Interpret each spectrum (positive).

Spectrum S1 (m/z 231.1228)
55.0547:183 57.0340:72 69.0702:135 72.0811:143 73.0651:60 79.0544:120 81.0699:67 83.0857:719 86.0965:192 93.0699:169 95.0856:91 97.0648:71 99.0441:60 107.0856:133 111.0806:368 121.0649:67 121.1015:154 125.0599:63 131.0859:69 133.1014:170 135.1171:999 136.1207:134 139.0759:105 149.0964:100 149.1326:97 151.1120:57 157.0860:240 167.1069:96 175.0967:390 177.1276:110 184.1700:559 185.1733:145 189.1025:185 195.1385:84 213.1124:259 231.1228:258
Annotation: Precursor loses H2O to 213.1124, C6H10O5 to 69.0702. By mass alone: 157.0860 C8H13O3+, 111.0806 C7H11O+, 83.0857 C6H11+. RT 158 s.

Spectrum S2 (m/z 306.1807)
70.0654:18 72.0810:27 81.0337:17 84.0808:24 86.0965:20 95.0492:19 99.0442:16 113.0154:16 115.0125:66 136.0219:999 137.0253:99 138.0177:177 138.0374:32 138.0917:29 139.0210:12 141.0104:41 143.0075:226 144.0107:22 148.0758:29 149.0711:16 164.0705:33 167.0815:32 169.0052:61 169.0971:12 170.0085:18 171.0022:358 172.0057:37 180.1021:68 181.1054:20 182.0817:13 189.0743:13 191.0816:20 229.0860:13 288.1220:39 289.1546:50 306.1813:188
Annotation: Ion formula probably C16H24N3O3+. This ion alone may not settle the call. Some main peaks are unassigned, so the spectrum may be mixed. RT 162 s.

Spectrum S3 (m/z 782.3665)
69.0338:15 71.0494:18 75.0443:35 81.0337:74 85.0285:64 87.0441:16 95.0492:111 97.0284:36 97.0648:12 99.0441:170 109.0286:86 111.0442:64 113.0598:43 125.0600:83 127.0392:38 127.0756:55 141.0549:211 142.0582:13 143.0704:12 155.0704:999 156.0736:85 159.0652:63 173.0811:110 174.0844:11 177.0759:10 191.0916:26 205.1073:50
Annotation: By mass alone: 155.0704 C8H11O3+, 141.0549 C7H9O3+, 99.0441 C5H7O2+. RT 155 s.

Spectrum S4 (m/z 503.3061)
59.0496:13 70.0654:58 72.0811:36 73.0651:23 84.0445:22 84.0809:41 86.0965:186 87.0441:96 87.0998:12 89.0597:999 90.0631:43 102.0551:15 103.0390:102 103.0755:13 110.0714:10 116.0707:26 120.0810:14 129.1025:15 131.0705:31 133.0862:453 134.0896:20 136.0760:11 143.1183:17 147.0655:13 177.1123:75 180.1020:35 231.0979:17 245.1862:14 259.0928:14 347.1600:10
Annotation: By mass alone: 133.0862 C6H13O3+, 89.0597 C4H9O2+, 86.0965 C5H12N+. RT 160 s.

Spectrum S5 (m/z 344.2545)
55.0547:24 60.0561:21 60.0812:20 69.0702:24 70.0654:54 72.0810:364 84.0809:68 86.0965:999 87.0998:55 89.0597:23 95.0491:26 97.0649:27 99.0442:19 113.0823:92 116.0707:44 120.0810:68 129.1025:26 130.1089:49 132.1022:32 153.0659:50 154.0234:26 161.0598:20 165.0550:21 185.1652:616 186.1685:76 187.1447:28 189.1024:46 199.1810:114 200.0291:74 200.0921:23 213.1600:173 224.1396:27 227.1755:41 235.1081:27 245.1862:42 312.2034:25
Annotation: [M+H]+ of C17H33N3O4; a weak lead is Val-Leu-Ile, CCC(C)C(NC(=O)C(CC(C)C)NC(=O)C(N)C(C)C)C(=O)O or something close to it. Likely class: Polypeptides. RT 158 s.
Possible structures for C17H33N3O4 [M+H]+ (probability): 0.06 Val-Ile-Ile, CCC(C)C(NC(=O)C(NC(=O)C(N)C(C)C)C(C)CC)C(=O)O; 0.04 Val-Ile-Leu, CCC(C)C(NC(=O)C(N)C(C)C)C(=O)NC(CC(C)C)C(=O)O; 0.03 Val-Leu-Ile, CCC(C)C(NC(=O)C(CC(C)C)NC(=O)C(N)C(C)C)C(=O)O; 0.87 not listed

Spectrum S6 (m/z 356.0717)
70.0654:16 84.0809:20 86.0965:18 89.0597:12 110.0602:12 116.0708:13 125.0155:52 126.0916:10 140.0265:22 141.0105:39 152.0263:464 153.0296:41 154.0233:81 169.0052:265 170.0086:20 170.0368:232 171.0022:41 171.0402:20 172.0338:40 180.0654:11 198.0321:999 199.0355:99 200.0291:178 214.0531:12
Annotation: Likely formula C16H18ClNO4S ([M+H]+, ion C16H19ClNO4S+). Likely class: Carboxylic acids and derivatives. RT 160 s.

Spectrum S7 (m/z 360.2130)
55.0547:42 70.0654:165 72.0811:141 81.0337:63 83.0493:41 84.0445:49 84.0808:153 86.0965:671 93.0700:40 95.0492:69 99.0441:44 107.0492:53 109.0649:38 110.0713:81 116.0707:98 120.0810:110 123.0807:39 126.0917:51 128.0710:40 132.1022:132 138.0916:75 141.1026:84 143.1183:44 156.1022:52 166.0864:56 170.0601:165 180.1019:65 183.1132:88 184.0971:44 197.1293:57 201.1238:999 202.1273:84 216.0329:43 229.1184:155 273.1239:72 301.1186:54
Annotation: Assigned ions: 201.1238 C9H17N2O3+, 86.0965 C5H12N+, 70.0654 C4H8N+. [M+H]+ of C16H29N3O6; a weak lead is Asp-Ile-Leu, CCC(C)C(NC(=O)C(N)CC(=O)O)C(=O)NC(CC(C)C)C(=O)O or something close to it. Likely class: Polypeptides. RT 162 s.

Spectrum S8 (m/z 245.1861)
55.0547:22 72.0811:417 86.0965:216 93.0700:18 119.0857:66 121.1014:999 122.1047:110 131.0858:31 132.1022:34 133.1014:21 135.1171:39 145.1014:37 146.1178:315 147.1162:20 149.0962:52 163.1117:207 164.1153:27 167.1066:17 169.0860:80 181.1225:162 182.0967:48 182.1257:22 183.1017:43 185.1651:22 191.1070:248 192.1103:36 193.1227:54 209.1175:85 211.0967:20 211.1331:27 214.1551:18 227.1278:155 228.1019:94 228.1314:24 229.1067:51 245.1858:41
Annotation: Likely formula C12H24N2O3 ([M+H]+, ion C12H25N2O3+). Likely class: Carboxylic acids and derivatives. This scan alone may not settle the call. RT 155 s.

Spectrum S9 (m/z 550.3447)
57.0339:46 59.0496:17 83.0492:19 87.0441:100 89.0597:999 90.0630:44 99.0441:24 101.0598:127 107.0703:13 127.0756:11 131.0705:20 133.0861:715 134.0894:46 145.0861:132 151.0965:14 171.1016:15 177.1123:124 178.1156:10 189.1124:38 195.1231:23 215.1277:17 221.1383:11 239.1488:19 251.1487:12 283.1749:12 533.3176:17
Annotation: Peaks explained: 133.0861 C6H13O3+, 89.0597 C4H9O2+. [M+NH4]+ of C23H48O13; a weak lead is OCCOCCOCCOCC(COCCOCCO)(COCCOCCO)COCCOCCO or something close to it. RT 154 s.

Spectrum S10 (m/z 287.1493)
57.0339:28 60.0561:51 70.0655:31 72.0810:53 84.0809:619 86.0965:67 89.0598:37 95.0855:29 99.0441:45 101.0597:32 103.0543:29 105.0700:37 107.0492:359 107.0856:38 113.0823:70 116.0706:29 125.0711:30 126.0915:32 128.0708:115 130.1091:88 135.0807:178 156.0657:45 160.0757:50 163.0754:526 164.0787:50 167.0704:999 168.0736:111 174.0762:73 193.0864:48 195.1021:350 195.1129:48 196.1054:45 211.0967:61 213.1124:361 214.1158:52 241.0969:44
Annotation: By mass alone: 135.0807 C9H11O+, 107.0492 C7H7O+, 84.0809 C5H10N+. RT 157 s.

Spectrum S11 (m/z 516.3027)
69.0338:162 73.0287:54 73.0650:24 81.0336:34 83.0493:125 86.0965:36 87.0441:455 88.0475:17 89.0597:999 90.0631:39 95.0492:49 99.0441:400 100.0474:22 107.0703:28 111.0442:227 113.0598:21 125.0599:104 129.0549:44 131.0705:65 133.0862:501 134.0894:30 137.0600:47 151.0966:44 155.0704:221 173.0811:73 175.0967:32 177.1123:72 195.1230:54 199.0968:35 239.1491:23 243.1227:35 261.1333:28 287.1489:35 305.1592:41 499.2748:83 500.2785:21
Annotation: Ion formula probably C22H46NO12+. RT 154 s.
Possible structures for C22H42O12 [M+NH4]+ (probability): 0.28 OCCOCCOCCOCCOC1COC2C(OCCOCCOCCOCCO)COC12; 0.06 O=C(CCCCC(=O)OCCOCCOCCOCCO)OCCOCCOCCOCCO; 0.03 OCCOCCOCCOCCOCCOC1COC2C(OCCOCCOCCO)COC12 (in silico); 0.63 not listed

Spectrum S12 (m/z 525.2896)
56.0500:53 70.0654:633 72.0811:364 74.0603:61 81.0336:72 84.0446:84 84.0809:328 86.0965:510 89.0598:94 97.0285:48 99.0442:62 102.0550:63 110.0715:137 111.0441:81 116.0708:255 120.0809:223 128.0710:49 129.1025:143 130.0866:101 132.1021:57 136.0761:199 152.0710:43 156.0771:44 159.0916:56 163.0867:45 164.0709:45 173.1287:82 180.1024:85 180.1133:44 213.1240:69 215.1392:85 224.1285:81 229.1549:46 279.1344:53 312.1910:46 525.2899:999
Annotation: By mass alone: 86.0965 C5H12N+, 72.0811 C4H10N+, 70.0654 C4H8N+. Ranked ion formulas (unconfirmed): C29H41N4O3S+ (score 0.17, explains 100%); C23H42N4NaO8+ (score 0.12, explains 100%). RT 161 s.

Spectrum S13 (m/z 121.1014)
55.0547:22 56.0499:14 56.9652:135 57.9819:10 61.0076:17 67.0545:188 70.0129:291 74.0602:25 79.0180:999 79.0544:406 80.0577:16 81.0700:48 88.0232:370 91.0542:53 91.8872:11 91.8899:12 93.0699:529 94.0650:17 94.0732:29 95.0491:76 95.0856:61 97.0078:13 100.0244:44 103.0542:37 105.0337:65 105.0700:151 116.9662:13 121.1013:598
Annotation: Precursor loses C2H4 to 93.0699, C3H6 to 79.0544. Ion formula C9H13+; adduct and structure open. RT 157 s.

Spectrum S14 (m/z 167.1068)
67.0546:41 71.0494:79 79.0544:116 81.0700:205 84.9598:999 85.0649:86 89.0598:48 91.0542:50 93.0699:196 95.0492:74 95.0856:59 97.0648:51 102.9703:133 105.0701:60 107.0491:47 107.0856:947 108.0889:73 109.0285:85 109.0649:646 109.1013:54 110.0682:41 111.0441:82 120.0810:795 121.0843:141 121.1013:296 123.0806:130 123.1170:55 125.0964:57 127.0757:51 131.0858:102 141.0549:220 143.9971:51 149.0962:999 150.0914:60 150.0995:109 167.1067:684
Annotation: Precursor loses H2O to 149.0962, 2 H2O to 131.0858, CH2O2 to 121.1013, C2H4O2 to 107.0856. By mass alone: 149.0962 C10H13O+, 120.0810 C8H10N+, 107.0856 C8H11+. RT 159 s.

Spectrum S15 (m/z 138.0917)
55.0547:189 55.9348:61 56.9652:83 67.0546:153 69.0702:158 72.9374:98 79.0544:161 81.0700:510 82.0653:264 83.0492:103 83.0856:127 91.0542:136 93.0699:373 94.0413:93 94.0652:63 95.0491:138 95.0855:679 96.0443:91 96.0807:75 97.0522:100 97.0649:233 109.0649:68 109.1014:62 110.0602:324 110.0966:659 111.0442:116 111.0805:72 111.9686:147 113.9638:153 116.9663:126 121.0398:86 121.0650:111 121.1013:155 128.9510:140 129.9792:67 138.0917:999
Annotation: Precursor loses CO to 110.0966, C2H4 to 110.0602, HNCO to 95.0855, CH3NO to 93.0699. Ion formula probably C8H12NO+. RT 154 s.

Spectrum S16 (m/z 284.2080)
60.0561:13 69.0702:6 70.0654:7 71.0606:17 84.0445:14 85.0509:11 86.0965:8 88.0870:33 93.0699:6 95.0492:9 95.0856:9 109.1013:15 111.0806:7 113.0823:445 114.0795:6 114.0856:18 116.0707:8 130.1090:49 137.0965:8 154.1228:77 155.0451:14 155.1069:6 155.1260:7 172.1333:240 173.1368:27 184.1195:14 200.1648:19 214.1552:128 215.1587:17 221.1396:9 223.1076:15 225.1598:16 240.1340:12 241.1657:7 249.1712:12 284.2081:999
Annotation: By mass alone: 113.0823 C4H9N4+, 88.0870 C3H10N3+. Ranked ion formulas (unconfirmed): C13H26N5O2+ (score 0.31, explains 80%). RT 161 s.

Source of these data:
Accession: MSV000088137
